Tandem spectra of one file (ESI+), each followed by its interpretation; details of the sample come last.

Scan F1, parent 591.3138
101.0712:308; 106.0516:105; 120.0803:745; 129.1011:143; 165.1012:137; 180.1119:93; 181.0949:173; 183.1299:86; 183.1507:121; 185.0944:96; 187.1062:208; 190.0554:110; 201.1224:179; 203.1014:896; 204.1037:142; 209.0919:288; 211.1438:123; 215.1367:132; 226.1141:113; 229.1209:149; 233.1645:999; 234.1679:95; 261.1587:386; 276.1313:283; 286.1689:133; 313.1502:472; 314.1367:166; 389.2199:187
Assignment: Fragments with one fitting formula: 101.0712 C4H9N2O+. Retention time: 206 s.

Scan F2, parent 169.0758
115.0209:16; 115.0537:146 (C9H7+ (C2H2N2 lost)); 116.0522:10; 116.0646:14; 140.0511:10; 140.8409:9; 141.1129:8; 142.0644:75 (C10H8N+ (HCN lost)); 167.0382:12; 169.0759:999 (C11H9N2+ (precursor))
Assignment: Tentatively Norharman, c1ccc2c(c1)[nH]c1cnccc12 (C11H8N2, [M+H]+). Class: Indoles and derivatives. This scan alone may not settle the call. Retention time: 230 s.
Chance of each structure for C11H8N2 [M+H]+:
- Norharman, c1ccc2c(c1)[nH]c1cnccc12, p=55%
- 5-Carboline, c1ccc2c(c1)[nH]c1ccncc12, p=4%
- none of these, p=41%

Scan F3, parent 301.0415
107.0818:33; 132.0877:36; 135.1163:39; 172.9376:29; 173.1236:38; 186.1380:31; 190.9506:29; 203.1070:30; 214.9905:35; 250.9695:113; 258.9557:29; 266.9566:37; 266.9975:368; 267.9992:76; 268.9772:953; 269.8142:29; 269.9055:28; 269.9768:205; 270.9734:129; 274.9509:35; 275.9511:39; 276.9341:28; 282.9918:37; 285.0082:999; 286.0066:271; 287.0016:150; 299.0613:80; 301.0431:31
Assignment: Reads as siloxane background ion. Retention time: 319 s.

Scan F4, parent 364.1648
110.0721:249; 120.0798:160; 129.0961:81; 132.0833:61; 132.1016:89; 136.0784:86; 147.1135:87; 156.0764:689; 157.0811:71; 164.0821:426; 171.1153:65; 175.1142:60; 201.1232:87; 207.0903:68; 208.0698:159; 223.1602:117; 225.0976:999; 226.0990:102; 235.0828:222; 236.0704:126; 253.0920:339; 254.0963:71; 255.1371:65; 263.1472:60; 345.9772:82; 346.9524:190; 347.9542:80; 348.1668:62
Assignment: Best ion formula, uncertain: C21H22N3O3+. This scan alone may not settle the call. Retention time: 216 s.

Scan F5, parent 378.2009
110.0672:33; 116.0709:238 (C5H10NO2+); 119.0464:26; 120.0777:77; 129.1022:41 (C6H13N2O+); 136.0266:25; 136.0756:999 (C8H10NO+); 137.0779:98; 144.0789:40 (C10H10N+); 147.1122:26; 153.0441:29; 156.0805:20; 166.0527:23; 175.0911:25; 176.0865:20; 185.0955:39; 187.0972:27; 205.0750:21; 218.0930:20; 226.1262:23; 229.0942:30; 235.1441:196 (C13H19N2O2+); 236.1498:24; 279.1320:64 (C14H19N2O4+ (C5H9NO lost)); 344.9798:37; 346.9515:22; 362.9608:30
Assignment: [M+H]+ of C19H27N3O5; probably Tyr-Val-Pro, CC(C)C(NC(=O)C(N)Cc1ccc(O)cc1)C(=O)N1CCCC1C(=O)O or a near isomer. Class: Carboxylic acids and derivatives. Retention time: 192 s.
Chance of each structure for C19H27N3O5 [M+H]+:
- Tyr-Val-Pro, CC(C)C(NC(=O)C(N)Cc1ccc(O)cc1)C(=O)N1CCCC1C(=O)O, p=75%
- none of these, p=25%

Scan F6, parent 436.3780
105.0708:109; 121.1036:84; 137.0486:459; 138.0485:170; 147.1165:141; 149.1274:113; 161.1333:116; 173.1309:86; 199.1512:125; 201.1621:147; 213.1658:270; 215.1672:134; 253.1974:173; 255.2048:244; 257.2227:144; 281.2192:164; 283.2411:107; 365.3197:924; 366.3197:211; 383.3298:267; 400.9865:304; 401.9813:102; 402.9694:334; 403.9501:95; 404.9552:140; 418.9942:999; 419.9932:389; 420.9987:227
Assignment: Composition C27H50NO3+; not identified further. This scan alone may not settle the call. Much of the strong signal is not assigned to this ion. Retention time: 312 s.

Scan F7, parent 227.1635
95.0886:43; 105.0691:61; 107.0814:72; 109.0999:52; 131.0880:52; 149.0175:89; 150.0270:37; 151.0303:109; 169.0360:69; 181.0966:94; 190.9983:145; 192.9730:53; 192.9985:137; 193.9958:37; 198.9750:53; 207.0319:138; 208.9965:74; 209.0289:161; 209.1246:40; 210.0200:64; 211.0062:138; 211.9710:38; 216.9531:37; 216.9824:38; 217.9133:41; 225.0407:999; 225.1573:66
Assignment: Best ion formula, uncertain: C13H23O3+. This ion alone may not settle the call. Retention time: 296 s.

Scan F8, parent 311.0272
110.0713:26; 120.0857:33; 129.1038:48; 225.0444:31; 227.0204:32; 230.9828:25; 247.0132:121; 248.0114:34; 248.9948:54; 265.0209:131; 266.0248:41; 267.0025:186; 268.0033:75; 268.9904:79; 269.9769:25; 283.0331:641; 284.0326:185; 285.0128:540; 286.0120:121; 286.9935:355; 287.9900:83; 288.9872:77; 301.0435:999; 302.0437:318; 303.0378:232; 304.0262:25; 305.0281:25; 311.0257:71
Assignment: Losses from the precursor: CO to 283.0331, CH2O2 to 265.0209, CH2O2 + H2O to 247.0132. Retention time: 210 s.

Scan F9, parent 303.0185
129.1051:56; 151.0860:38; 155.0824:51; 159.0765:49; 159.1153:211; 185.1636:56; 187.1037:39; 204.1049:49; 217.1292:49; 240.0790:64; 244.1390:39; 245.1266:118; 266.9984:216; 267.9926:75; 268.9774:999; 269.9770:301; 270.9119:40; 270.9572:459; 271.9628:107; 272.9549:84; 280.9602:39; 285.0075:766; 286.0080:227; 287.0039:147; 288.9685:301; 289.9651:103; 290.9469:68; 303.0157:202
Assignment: Losses from the precursor: H2O to 285.0075, 2 H2O to 266.9984. Retention time: 183 s.

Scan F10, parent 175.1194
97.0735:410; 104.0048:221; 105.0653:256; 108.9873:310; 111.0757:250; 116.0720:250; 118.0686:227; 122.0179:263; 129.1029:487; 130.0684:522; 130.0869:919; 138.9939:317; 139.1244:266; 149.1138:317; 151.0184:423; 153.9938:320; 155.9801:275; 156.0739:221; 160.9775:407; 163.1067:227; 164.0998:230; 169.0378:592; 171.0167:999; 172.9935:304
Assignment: Best ion formula, uncertain: C6H15N4O2+. This scan alone may not settle the call. Much of the strong signal is not assigned to this ion. Retention time: 211 s.

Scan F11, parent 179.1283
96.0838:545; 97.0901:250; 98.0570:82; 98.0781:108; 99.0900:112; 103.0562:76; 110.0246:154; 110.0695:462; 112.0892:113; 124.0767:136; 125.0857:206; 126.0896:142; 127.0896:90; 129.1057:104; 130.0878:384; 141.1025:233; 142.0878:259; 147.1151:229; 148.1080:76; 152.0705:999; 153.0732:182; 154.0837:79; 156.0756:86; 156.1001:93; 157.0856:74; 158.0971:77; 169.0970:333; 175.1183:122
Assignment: Fragments with one fitting formula: 99.0900 C5H11N2+. Retention time: 213 s.

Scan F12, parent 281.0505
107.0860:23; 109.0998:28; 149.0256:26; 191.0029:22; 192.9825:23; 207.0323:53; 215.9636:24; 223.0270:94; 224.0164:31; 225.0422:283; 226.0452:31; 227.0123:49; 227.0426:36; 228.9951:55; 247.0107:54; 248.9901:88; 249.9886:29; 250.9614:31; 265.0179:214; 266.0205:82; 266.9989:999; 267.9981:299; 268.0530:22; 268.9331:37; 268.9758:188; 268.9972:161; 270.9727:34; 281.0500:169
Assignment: Reads as siloxane background ion. Retention time: 280 s.

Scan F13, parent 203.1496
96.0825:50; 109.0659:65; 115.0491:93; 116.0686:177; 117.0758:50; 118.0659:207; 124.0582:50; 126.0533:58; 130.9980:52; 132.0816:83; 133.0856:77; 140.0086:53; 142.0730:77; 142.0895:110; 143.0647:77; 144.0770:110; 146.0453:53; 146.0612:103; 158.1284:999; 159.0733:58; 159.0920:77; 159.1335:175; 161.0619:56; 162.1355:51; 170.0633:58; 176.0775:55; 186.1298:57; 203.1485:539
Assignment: Losses from the precursor: CH3NO to 158.1284, C3H9N to 144.0770. Fragments with one fitting formula: 116.0686 C5H10NO2+. Retention time: 182 s.

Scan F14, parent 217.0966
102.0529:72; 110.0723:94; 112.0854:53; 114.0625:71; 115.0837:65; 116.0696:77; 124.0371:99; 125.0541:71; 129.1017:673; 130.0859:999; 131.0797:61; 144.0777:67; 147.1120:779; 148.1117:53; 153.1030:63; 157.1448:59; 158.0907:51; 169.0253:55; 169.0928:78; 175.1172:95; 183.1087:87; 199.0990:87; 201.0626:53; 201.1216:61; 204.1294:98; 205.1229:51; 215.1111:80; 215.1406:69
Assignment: Best ion formula, uncertain: C12H13N2O2+. This scan alone may not settle the call. Retention time: 203 s.

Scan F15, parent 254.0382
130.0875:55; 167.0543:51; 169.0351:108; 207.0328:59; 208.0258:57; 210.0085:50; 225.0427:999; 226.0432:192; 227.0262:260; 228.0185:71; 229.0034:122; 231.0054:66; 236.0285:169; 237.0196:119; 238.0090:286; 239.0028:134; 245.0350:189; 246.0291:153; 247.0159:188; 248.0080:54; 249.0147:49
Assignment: Losses from the precursor: H2O to 236.0285, HCN to 227.0262. Retention time: 209 s.

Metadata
Source given for the study: animalia
Acquired on: maXis
Preparation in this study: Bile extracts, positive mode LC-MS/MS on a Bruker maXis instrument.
This injection: material: bile; method: positive mode LC-MS/MS, maXis
Data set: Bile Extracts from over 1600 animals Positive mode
